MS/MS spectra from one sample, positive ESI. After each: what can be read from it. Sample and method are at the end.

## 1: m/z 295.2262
- intense [above 33% of base peak]: 81.0712, 93.0711, 95.0867, 107.0867, 109.1023, 111.0817, 121.1009 [C9H13+], 133.1009 [C10H13+], 151.1115 [C10H15O+], 277.2155 [C18H29O2+ (H2O lost)], 295.2258 [C18H31O3+ (precursor)]
- moderate [8-33%]: 79.0556, 83.0868, 91.0554, 95.0503, 97.0660, 97.1024, 99.0816, 105.0711, 109.0660, 119.0853 [C9H11+], 123.0803 [C8H11O+], 125.0958 [C8H13O+], 127.1113 [C8H15O+], 131.0852 [C10H11+], 135.1165 [C10H15+], 137.0958 [C9H13O+], 139.1113 [C9H15O+], 147.1165 [C11H15+], 149.0957 [C10H13O+], 149.1322 [C11H17+], 161.1322 [C12H17+], 163.1114 [C11H15O+], 165.1271 [C11H17O+], 179.1426 [C12H19O+], 259.2054 [C18H27O+ (2 H2O lost)]
Call: C18H31O3+; most likely C18H30O3 as [M+H]+. No structure assigned. This scan alone may not settle the call. RT 4.1 min.

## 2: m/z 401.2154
- intense [above 33% of base peak]: 83.0855 [C6H11+], 97.1010 [C7H13+], 111.0802 [C7H11O+], 125.0958 [C8H13O+], 175.0961 [C8H15O4+], 189.1117 [C9H17O4+], 401.2158 [C20H33O8+ (precursor)]
- moderate [8-33%]: 79.0542 [C6H7+], 93.0696 [C7H9+], 107.0853 [C8H11+], 139.0752 [C8H11O2+], 157.0858 [C8H13O3+], 171.1010 [C9H15O3+], 213.1116 [C11H17O4+], 227.1273 [C12H19O4+], 383.2056 [C20H31O7+ (H2O lost)]
- faint [below 8%]: 81.0698 [C6H9+], 83.0491, 85.0647, 91.0538, 95.0853 [C7H11+], 97.0646, 101.0593, 109.0643, 111.0434, 121.0644, 123.0434, 129.0542, 129.0908 [C7H13O2+], 135.0804 [C9H11O+], 143.1062, 151.0386 [C8H7O3+], 153.0909 [C9H13O2+], 245.1369, 249.1112, 330.1071
Call: Best ion formula, uncertain: C20H33O8+. RT 4.1 min.

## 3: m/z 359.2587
- intense [above 33% of base peak]: 81.0700 [C6H9+], 85.0647 [C5H9O+], 93.0697 [C7H9+], 95.0853 [C7H11+], 105.0695 [C8H9+], 107.0852 [C8H11+], 109.0645 [C7H9O+], 109.1010 [C8H13+], 119.0854 [C9H11+], 121.1009 [C9H13+], 123.0802 [C8H11O+], 125.0959 [C8H13O+], 133.1009 [C10H13+], 135.0801 [C9H11O+], 145.1008 [C11H13+], 147.1167 [C11H15+], 149.0958 [C10H13O+], 159.1166 [C12H15+], 163.1114 [C11H15O+], 171.1163 [C13H15+], 177.0880, 189.1271 [C13H17O+], 341.2476 [C23H33O2+ (H2O lost)], 359.2581 [C23H35O3+ (precursor)]
- moderate [8-33%]: 91.0540 [C7H7+], 99.0439 [C5H7O2+], 111.0801 [C7H11O+], 135.1163 [C10H15+], 137.0958 [C9H13O+], 151.1110 [C10H15O+], 157.1012 [C12H13+], 165.1270 [C11H17O+], 173.1322 [C13H17+], 185.1320 [C14H17+], 203.1422 [C14H19O+], 207.0984
Call: Best ion formula, uncertain: C23H35O3+. RT 4.1 min.

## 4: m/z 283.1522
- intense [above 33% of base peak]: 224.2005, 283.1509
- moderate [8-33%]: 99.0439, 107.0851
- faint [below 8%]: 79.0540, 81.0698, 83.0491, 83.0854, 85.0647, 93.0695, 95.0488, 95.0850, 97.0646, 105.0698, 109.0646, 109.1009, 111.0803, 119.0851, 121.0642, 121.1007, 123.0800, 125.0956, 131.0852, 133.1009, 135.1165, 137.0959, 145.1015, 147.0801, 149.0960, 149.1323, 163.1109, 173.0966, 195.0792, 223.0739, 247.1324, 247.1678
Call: Best ion formula, uncertain: C13H24NaO5+. Another ion of the same compound would help confirm this. Some main peaks are unassigned, so the spectrum may be mixed. RT 4.1 min.

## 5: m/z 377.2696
- intense [above 33% of base peak]: 99.0438 [C5H7O2+], 107.0852 [C8H11+], 119.0855 [C9H11+], 125.0958 [C8H13O+], 127.1115 [C8H15O+], 147.1164 [C11H15+], 155.1062 [C9H15O2+], 171.1164 [C13H15+], 189.1273 [C13H17O+]
- moderate [8-33%]: 81.0699 [C6H9+], 93.0697 [C7H9+], 95.0488 [C6H7O+], 95.0853 [C7H11+], 97.0645 [C6H9O+], 99.0800 [C6H11O+], 105.0697 [C8H9+], 109.0645 [C7H9O+], 109.1009 [C8H13+], 121.1010 [C9H13+], 123.0800 [C8H11O+], 127.0750 [C7H11O2+], 131.0853 [C10H11+], 133.1008 [C10H13+], 135.0805 [C9H11O+], 137.0956 [C9H13O+], 145.1011 [C11H13+], 149.0957 [C10H13O+], 151.1117 [C10H15O+], 159.1166 [C12H15+], 163.1116 [C11H15O+], 165.1270 [C11H17O+], 173.1323 [C13H17+], 207.1369 [C13H19O2+], 255.1736, 341.2459 [C23H33O2+ (2 H2O lost)], 359.2575 [C23H35O3+ (H2O lost)]
Call: Best ion formula, uncertain: C23H37O4+. Another ion of the same compound would help confirm this. RT 4.1 min.

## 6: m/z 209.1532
- intense [above 33% of base peak]: 93.0697 [C7H9+], 99.0438 [C5H7O2+], 106.0412 [C7H6O+•], 107.0854 [C8H11+], 121.0645 [C8H9O+ (C5H12O lost)], 121.1009 [C9H13+ (C4H8O2 lost)], 123.0801 [C8H11O+ (C5H10O lost)], 125.0595 [C7H9O2+ (C6H12 lost)], 149.0595, 149.0959 [C10H13O+ (C3H8O lost)], 151.1116 [C10H15O+ (C3H6O lost)], 177.0541, 209.1526 [C13H21O2+ (precursor)]
- moderate [8-33%]: 81.0699 [C6H9+], 91.0540 [C7H7+], 93.0333 [C6H5O+], 95.0489 [C6H7O+], 95.0854 [C7H11+], 97.0646 [C6H9O+], 103.0539 [C8H7+], 105.0698 [C8H9+], 109.0646 [C7H9O+], 109.1009 [C8H13+], 119.0852 [C9H11+ (C4H10O2 lost)], 131.0853 [C10H11+ (C3H10O2 lost)], 133.1008 [C10H13+ (C3H8O2 lost)], 135.0804 [C9H11O+ (C4H10O lost)], 135.1165 [C10H15+ (C3H6O2 lost)], 145.1009 [C11H13+ (C2H8O2 lost)], 149.1321 [C11H17+ (C2H4O2 lost)], 153.0907 [C9H13O2+ (C4H8 lost)], 163.1109 [C11H15O+ (C2H6O lost)], 173.1319 [C13H17+ (2 H2O lost)], 181.0861, 191.1063, 191.1427 [C13H19O+ (H2O lost)]
Call: C13H21O2+; most likely C13H20O2 as [M+H]+. No structure assigned. RT 4.2 min.

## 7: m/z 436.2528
- intense [above 33% of base peak]: 83.0856 [C6H11+], 97.1010 [C7H13+], 111.0804 [C7H11O+], 125.0959 [C8H13O+], 175.0961 [C8H15O4+], 189.1115 [C9H17O4+], 213.1117 [C11H17O4+], 227.1275 [C12H19O4+], 231.1221 [C11H19O5+], 245.1377 [C12H21O5+], 401.2160 [C20H33O8+ (H2O + NH3 lost)]
- moderate [8-33%]: 81.0698 [C6H9+], 93.0699 [C7H9+], 95.0854 [C7H11+], 101.0596 [C5H9O2+], 105.0695 [C8H9+], 107.0855 [C8H11+], 111.0441 [C6H7O2+], 129.0546 [C6H9O3+], 129.0907 [C7H13O2+], 135.0801 [C9H11O+], 139.0752 [C8H11O2+], 157.0856 [C8H13O3+], 171.1019 [C9H15O3+], 201.1127 [C10H17O4+], 252.1302, 320.1543, 335.1840 [C19H27O5+], 336.1876, 383.2074, 418.2653
- faint [below 8%]: 121.0647 [C8H9O+], 123.0806 [C8H11O+], 153.0911 [C9H13O2+], 251.1260, 401.2627
Call: Best ion formula, uncertain: C20H38NO9+. RT 4.1 min.

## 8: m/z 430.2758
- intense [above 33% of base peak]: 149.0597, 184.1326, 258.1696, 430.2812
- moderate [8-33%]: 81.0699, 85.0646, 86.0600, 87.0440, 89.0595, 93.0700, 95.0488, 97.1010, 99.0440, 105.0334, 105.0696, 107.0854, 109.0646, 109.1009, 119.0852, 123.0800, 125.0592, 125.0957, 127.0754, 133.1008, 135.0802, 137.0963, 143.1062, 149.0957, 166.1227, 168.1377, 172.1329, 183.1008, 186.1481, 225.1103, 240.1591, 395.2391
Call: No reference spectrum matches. No formula scored well. Losses from the precursor: H2O + NH3 to 395.2391. Fragments with one fitting formula: 172.1329 C9H18NO2+, 168.1377 C10H18NO+, 166.1227 C10H16NO+, 149.0957 C10H13O+, 143.1062 C8H15O2+, 137.0963 C9H13O+, 135.0802 C9H11O+, 133.1008 C10H13+, 127.0754 C7H11O2+, 125.0957 C8H13O+, 125.0592 C7H9O2+, 123.0800 C8H11O+, 119.0852 C9H11+, 109.1009 C8H13+, 109.0646 C7H9O+, 107.0854 C8H11+, 105.0696 C8H9+, 99.0440 C5H7O2+, 97.1010 C7H13+, 95.0488 C6H7O+, 93.0700 C7H9+, 89.0595 C4H9O2+, 87.0440 C4H7O2+, 86.0600 C4H8NO+, 85.0646 C5H9O+, 81.0699 C6H9+. RT 4.2 min.

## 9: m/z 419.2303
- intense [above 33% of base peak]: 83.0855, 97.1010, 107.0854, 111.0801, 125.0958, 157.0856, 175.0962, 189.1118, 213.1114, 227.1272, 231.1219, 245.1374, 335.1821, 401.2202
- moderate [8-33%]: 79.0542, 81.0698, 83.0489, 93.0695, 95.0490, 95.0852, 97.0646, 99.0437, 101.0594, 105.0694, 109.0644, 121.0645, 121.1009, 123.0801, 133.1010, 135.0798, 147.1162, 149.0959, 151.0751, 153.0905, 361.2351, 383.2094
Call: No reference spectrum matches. No formula scored well. Losses from the precursor: H2O to 401.2202, 2 H2O to 383.2094. Fragments with one fitting formula: 157.0856 C8H13O3+, 151.0751 C9H11O2+, 149.0959 C10H13O+, 147.1162 C11H15+, 135.0798 C9H11O+, 133.1010 C10H13+, 125.0958 C8H13O+, 123.0801 C8H11O+, 121.1009 C9H13+, 121.0645 C8H9O+, 111.0801 C7H11O+, 109.0644 C7H9O+, 107.0854 C8H11+, 105.0694 C8H9+, 101.0594 C5H9O2+, 99.0437 C5H7O2+, 97.1010 C7H13+, 97.0646 C6H9O+, 95.0852 C7H11+, 95.0490 C6H7O+, 93.0695 C7H9+, 83.0855 C6H11+, 83.0489 C5H7O+, 81.0698 C6H9+, 79.0542 C6H7+. RT 4.1 min.

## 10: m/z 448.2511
- intense [above 33% of base peak]: 123.0801 [C8H11O+], 125.0960 [C8H13O+], 189.1116 [C9H17O4+], 227.1273 [C12H19O4+], 245.1382 [C12H21O5+], 413.2162 [C21H33O8+ (H2O + NH3 lost)]
- moderate [8-33%]: 79.0543 [C6H7+], 81.0700 [C6H9+], 95.0852 [C7H11+], 97.1009 [C7H13+], 105.0698 [C8H9+], 107.0852 [C8H11+], 141.0907 [C8H13O2+], 151.0753 [C9H11O2+], 153.0905 [C9H13O2+], 169.0853 [C9H13O3+], 171.1011 [C9H15O3+], 187.0961 [C9H15O4+], 243.1223 [C12H19O5+]
- faint [below 8%]: 83.0492 [C5H7O+], 83.0851 [C6H11+], 93.0697 [C7H9+], 95.0487 [C6H7O+], 99.0437 [C5H7O2+], 109.0644 [C7H9O+], 109.1013 [C8H13+], 111.0171, 111.0805 [C7H11O+], 135.0802 [C9H11O+], 139.0755 [C8H11O2+], 229.1420 [C12H21O4+], 413.1647
Call: Best ion formula, uncertain: C21H38NO9+. RT 4.1 min.

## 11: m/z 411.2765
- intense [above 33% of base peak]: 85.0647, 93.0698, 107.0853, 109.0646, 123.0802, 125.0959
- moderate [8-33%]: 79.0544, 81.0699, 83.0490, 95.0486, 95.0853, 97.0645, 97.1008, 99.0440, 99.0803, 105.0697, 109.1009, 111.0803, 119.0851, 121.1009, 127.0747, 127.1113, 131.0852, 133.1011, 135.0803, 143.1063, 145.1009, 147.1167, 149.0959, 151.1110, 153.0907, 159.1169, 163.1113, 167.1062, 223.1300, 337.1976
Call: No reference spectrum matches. Candidate ion formulas, none certain: C22H40N2O3P+ 0.20; C20H43O6S+ 0.13. Fragments with one fitting formula: 163.1113 C11H15O+, 159.1169 C12H15+, 153.0907 C9H13O2+, 151.1110 C10H15O+, 149.0959 C10H13O+, 147.1167 C11H15+, 145.1009 C11H13+, 143.1063 C8H15O2+, 135.0803 C9H11O+, 133.1011 C10H13+, 131.0852 C10H11+, 127.1113 C8H15O+, 127.0747 C7H11O2+, 125.0959 C8H13O+, 123.0802 C8H11O+, 121.1009 C9H13+, 119.0851 C9H11+, 111.0803 C7H11O+, 109.1009 C8H13+, 109.0646 C7H9O+, 107.0853 C8H11+, 105.0697 C8H9+, 99.0803 C6H11O+, 99.0440 C5H7O2+, 97.1008 C7H13+, 97.0645 C6H9O+, 95.0853 C7H11+, 95.0486 C6H7O+, 93.0698 C7H9+, 85.0647 C5H9O+, 83.0490 C5H7O+, 81.0699 C6H9+, 79.0544 C6H7+. RT 4.1 min.

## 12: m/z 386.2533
- intense [above 33% of base peak]: 99.0439 [C5H7O2+], 125.0955 [C8H13O+], 333.2055 [C20H29O4+ (2 H2O + NH3 lost)], 351.2158 [C20H31O5+ (H2O + NH3 lost)]
- moderate [8-33%]: 93.0698 [C7H9+], 95.0854 [C7H11+], 97.0645 [C6H9O+], 105.0700 [C8H9+], 107.0852 [C8H11+], 109.0648 [C7H9O+], 111.0800 [C7H11O+], 123.0803 [C8H11O+], 125.0595 [C7H9O2+], 139.0750 [C8H11O2+], 147.1167 [C11H15+], 149.0958 [C10H13O+], 151.1120 [C10H15O+], 153.0906 [C9H13O2+], 167.1056 [C10H15O2+], 171.1163 [C13H15+], 177.1270 [C12H17O+], 183.1019 [C10H15O3+], 189.1271 [C13H17O+], 195.1013 [C11H15O3+], 207.1378 [C13H19O2+], 209.1168 [C12H17O3+], 223.1321 [C13H19O3+], 233.1530, 275.1636 [C17H23O3+], 293.1741 [C17H25O4+ (C3H11NO2 lost)], 297.1847 [C20H25O2+ (H11NO4 lost)], 315.1943 [C20H27O3+ (H9NO3 lost)]
- faint [below 8%]: 119.0852 [C9H11+], 135.0805 [C9H11O+], 163.1118 [C11H15O+], 165.0908 [C10H13O2+]
Call: Best ion formula, uncertain: C20H36NO6+. RT 4.1 min.

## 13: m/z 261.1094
- intense [above 33% of base peak]: 261.1090 [C13H18NaO4+ (precursor)]
- moderate [8-33%]: 105.0697 [C8H9+], 119.0848 [C9H11+], 133.1012 [C10H13+], 145.1009 [C11H13+]
- faint [below 8%]: 81.0699 [C6H9+], 93.0698 [C7H9+], 95.0490 [C6H7O+], 95.0851 [C7H11+], 97.0647 [C6H9O+], 107.0852 [C8H11+], 109.0644 [C7H9O+], 109.1006 [C8H13+], 121.0644 [C8H9O+], 123.0806 [C8H11O+], 131.0849 [C10H11+], 135.0800 [C9H11O+], 143.0854 [C11H11+], 147.0800 [C10H11O+], 147.1163 [C11H15+], 149.0960 [C10H13O+], 151.1115 [C10H15O+], 157.1007 [C12H13+], 159.1163 [C12H15+], 161.0958 [C11H13O+], 163.1114 [C11H15O+ (C2H3NaO3 lost)], 173.0953 [C12H13O+ (CH5NaO3 lost)], 173.1321, 175.1112 [C12H15O+ (CH3NaO3 lost)], 185.1320, 187.1477, 201.1272, 215.1410, 225.1624, 243.1388, 243.1735
Call: C13H18NaO4+; most likely C13H18O4 as [M+Na]+. No structure assigned. RT 4.2 min.

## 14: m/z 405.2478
- intense [above 33% of base peak]: 97.1010 [C7H13+], 107.0852 [C8H11+], 125.0958 [C8H13O+], 189.1118 [C9H17O4+], 387.2373 [C20H35O7+ (H2O lost)]
- moderate [8-33%]: 79.0543 [C6H7+], 81.0700 [C6H9+], 83.0854 [C6H11+], 93.0698 [C7H9+], 95.0855 [C7H11+], 109.0648 [C7H9O+], 109.1011 [C8H13+], 135.0803 [C9H11O+], 143.1068 [C8H15O2+], 145.1007 [C11H13+], 153.0911 [C9H13O2+], 171.1010 [C9H15O3+], 217.1427 [C11H21O4+], 227.1276 [C12H19O4+], 245.1373 [C12H21O5+], 369.2273 [C20H33O6+ (2 H2O lost)]
- faint [below 8%]: 83.0491 [C5H7O+], 99.0438 [C5H7O2+], 105.0701 [C8H9+], 111.0801 [C7H11O+], 119.0857 [C9H11+], 121.1015 [C9H13+], 123.0800 [C8H11O+], 127.1114 [C8H15O+], 137.0604 [C8H9O2+], 147.0799 [C10H11O+], 147.1165 [C11H15+], 149.0959 [C10H13O+], 151.1117 [C10H15O+], 167.0696 [C9H11O3+], 199.1320 [C11H19O3+]
Call: Best ion formula, uncertain: C20H37O8+. RT 4.2 min.

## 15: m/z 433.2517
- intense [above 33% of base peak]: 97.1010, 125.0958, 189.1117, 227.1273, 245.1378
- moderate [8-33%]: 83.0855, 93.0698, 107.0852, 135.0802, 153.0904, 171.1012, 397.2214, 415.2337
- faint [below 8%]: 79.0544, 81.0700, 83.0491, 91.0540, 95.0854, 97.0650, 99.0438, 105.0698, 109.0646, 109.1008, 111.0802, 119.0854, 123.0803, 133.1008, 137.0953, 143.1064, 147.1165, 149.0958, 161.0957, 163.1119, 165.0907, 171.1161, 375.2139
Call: Likely magnesium adduct ion: MgC18H39N3O5S+. RT 4.3 min.

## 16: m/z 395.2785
- intense [above 33% of base peak]: 81.0698 [C6H9+], 93.0699 [C7H9+], 95.0852 [C7H11+], 99.0441 [C5H7O2+], 107.0852 [C8H11+], 109.0644 [C7H9O+], 109.1008 [C8H13+], 121.1009 [C9H13+], 123.0802 [C8H11O+], 125.0960 [C8H13O+], 127.1114 [C8H15O+], 133.1010 [C10H13+], 135.0799 [C9H11O+], 155.1065 [C9H15O2+], 171.1166 [C13H15+]
- moderate [8-33%]: 83.0491 [C5H7O+], 95.0490 [C6H7O+], 97.0646 [C6H9O+], 101.0596 [C5H9O2+], 105.0699 [C8H9+], 111.0803 [C7H11O+], 119.0854 [C9H11+], 127.0752 [C7H11O2+], 137.0959 [C9H13O+], 145.1013 [C11H13+], 147.1166 [C11H15+], 149.0962 [C10H13O+], 151.1116 [C10H15O+], 153.0911 [C9H13O2+], 159.1168 [C12H15+], 161.0956 [C11H13O+], 163.1120 [C11H15O+], 165.1270 [C11H17O+], 173.1325 [C13H17+], 189.1276 [C13H17O+], 209.1169 [C12H17O3+]
Call: Ion formula C23H39O5+; adduct and structure open. This scan alone may not settle the call. RT 4.1 min.

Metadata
Source given for the study: Homo sapiens
MS platform: Q Exactive
Study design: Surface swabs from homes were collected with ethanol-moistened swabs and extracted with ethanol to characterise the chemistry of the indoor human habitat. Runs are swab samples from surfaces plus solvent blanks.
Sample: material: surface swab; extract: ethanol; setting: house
Title: Homechem LCMS data
Tags: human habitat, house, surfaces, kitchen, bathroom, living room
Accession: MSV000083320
